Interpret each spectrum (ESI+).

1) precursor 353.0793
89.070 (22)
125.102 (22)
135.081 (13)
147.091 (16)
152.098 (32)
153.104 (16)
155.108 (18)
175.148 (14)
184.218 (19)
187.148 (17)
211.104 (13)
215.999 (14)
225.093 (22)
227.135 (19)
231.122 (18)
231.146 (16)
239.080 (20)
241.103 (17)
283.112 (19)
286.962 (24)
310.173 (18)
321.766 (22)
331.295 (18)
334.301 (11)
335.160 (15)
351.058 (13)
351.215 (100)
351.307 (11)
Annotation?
By mass alone: 147.091 C9H11N2+, 135.081 C9H11O+, 89.070 C3H9N2O+. RT = 8.8 min

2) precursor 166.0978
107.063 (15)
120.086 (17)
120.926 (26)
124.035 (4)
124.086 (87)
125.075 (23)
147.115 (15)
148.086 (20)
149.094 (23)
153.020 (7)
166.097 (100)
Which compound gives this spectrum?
Ion formula probably C8H12N3O+. RT = 8.6 min

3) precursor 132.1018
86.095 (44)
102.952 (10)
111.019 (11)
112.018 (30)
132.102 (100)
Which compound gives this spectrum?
Likely formula C6H13NO2 ([M+H]+, ion C6H14NO2+). RT = 8.5 min

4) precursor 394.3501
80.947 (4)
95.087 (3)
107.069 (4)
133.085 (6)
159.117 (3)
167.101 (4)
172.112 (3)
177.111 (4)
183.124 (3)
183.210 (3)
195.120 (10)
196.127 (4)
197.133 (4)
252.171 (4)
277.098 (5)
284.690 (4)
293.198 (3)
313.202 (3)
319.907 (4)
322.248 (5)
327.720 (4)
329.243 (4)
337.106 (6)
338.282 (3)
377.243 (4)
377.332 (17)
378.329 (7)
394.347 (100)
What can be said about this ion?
By mass alone: 172.112 C12H14N+, 159.117 C12H15+, 107.069 C4H11O3+. RT = 9.1 min

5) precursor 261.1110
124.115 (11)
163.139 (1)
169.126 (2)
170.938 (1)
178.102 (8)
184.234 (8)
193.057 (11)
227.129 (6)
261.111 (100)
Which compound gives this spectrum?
Ion formula C13H18NaO4+; adduct and structure open. Another ion of the same compound would help confirm this. RT = 8.7 min

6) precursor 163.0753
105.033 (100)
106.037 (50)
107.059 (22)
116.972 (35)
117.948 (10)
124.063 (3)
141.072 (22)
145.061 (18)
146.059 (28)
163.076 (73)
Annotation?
Likely formula C10H10O2 ([M+H]+, ion C10H11O2+). RT = 9.1 min

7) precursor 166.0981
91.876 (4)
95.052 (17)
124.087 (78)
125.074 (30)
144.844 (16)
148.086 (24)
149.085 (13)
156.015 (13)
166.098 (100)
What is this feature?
Ion formula probably C8H12N3O+. RT = 8.9 min

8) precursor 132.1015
86.097 (55) "C5H12N+"
115.071 (10)
132.101 (100) "C6H14NO2+ precursor"
Which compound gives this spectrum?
Likely formula C6H13NO2 ([M+H]+, ion C6H14NO2+). Class: Carboxylic acids and derivatives. This scan alone may not settle the call. (p = 0.88). RT = 9.1 min.
Ranked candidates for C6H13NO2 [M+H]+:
  2-(propylamino)propanoic acid, CCCNC(C)C(=O)O 0.08
  Leucine, CC(C)CC(N)C(=O)O 0.07
  other 0.85

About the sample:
Sample origin: Homo sapiens
Mass spectrometer: maXis
Preparation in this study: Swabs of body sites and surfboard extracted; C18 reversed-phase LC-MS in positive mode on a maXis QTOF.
Sample: material: skin swab: Eye; method: C18 reversed phase, positive mode, maXis
Study: Surferbiome Ireland
MassIVE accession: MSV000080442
